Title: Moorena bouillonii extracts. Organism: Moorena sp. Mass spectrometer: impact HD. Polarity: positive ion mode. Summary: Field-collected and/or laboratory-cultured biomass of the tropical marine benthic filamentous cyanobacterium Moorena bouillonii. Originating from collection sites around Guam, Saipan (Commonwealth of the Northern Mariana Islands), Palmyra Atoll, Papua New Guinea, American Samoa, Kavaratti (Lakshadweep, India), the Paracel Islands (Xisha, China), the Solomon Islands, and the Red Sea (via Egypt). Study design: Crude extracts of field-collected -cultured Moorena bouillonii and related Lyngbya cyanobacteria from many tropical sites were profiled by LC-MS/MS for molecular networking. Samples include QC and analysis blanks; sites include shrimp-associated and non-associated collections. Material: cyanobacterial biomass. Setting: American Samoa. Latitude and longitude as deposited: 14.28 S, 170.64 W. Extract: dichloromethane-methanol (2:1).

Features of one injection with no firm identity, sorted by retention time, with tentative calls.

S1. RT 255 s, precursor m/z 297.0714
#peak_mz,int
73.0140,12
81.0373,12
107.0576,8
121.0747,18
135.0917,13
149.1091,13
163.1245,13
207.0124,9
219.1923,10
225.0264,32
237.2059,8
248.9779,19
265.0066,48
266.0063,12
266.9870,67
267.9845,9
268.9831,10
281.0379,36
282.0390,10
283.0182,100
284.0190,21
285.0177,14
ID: Likely metal adduct ion. (p = 0.70)

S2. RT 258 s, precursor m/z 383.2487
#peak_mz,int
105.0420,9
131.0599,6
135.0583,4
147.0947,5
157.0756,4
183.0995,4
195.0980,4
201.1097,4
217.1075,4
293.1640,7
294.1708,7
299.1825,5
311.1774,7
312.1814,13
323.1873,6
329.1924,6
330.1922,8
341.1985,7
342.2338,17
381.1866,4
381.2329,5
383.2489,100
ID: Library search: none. No formula scored well. Low-mass fragments fit 157.0756 C10H9N2+, 131.0599 C8H7N2+.

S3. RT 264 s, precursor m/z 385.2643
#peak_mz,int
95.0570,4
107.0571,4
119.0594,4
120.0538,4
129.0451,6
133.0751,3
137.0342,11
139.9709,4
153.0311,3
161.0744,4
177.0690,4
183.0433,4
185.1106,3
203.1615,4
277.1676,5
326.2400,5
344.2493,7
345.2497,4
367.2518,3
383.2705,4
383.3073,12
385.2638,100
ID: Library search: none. No formula scored well. Low-mass fragments fit 129.0451 C8H5N2+.

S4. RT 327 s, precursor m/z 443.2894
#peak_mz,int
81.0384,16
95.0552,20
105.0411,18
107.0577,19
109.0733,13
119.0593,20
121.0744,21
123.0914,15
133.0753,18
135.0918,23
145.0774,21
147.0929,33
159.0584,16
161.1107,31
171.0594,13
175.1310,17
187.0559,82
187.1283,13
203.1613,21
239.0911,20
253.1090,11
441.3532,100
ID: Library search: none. No formula scored well. Low-mass fragments fit 135.0918 C8H11N2+, 123.0914 C7H11N2+.

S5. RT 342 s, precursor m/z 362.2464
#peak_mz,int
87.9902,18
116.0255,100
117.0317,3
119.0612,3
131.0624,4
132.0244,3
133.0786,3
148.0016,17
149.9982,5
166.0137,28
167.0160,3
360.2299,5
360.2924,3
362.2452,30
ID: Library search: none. Formula candidates: C18H37NO4P+ (49% of fragment height).

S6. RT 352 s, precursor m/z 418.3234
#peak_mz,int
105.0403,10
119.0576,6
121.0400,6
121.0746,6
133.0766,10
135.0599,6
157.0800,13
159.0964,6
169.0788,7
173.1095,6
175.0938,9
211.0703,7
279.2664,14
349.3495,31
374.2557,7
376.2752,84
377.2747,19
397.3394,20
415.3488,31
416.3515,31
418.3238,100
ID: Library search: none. No formula scored well. Mass differences fit C3H6 to 376.2752. Low-mass fragments fit 133.0766 C8H9N2+.

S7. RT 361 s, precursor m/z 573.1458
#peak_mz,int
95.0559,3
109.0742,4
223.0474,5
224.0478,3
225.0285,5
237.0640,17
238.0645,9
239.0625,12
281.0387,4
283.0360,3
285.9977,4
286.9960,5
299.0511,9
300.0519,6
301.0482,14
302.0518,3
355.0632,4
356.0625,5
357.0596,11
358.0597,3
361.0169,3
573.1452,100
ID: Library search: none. No formula scored well.

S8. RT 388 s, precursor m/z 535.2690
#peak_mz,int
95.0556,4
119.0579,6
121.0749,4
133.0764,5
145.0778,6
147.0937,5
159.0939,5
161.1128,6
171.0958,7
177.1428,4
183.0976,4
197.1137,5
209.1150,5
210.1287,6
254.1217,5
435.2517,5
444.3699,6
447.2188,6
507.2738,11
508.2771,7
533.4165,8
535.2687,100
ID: Ion formula probably C30H40NaO7+. This scan alone may not settle the call.

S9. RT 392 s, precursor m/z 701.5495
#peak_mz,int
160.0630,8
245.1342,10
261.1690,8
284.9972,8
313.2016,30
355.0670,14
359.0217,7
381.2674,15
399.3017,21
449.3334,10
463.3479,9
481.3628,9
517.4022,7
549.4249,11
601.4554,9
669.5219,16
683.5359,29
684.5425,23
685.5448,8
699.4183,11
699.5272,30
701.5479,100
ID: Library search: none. No formula scored well. Mass differences fit H2O to 683.5359, CH4O to 669.5219.

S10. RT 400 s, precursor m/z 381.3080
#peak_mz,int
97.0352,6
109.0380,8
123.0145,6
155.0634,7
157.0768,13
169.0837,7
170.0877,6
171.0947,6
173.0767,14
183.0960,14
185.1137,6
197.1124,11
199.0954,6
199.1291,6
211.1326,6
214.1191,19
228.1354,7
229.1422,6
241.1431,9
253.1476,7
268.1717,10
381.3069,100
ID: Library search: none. No formula scored well.

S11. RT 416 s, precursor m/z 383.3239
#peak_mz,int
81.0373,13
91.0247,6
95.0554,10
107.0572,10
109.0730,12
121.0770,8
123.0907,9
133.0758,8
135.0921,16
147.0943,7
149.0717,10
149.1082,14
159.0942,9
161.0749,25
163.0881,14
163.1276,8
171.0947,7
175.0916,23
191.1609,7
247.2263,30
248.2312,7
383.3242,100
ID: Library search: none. No formula scored well. Low-mass fragments fit 135.0921 C8H11N2+, 133.0758 C8H9N2+.

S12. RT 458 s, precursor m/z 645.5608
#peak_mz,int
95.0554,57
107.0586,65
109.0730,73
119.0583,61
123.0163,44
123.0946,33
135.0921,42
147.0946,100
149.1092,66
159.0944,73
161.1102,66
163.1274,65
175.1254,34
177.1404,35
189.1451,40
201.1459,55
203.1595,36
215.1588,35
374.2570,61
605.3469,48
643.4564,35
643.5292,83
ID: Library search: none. No formula scored well. Low-mass fragments fit 135.0921 C8H11N2+.
